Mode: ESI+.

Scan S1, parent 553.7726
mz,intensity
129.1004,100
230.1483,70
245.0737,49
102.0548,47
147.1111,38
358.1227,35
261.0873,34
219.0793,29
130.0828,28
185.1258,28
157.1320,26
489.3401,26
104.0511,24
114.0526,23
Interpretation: Fragments with one fitting formula: 147.1111 C6H15N2O2+, 102.0548 C4H8NO2+. Observed at 2.5 min.

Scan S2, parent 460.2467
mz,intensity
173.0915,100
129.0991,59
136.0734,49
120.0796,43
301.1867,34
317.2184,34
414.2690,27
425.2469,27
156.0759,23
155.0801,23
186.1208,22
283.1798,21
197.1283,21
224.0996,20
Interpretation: No confident match or formula. Observed at 2.6 min.

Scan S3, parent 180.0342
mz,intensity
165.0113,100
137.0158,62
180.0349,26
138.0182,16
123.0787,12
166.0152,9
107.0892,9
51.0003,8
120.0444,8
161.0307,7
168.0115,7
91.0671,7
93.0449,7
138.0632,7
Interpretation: Unknown. Observed at 2.7 min.

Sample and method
Sample origin: Homo sapiens
MS platform: maXis
Preparation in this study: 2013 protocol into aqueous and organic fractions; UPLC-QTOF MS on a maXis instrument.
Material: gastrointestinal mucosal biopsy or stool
Method: organic extract, maXis
Study: Human dataset
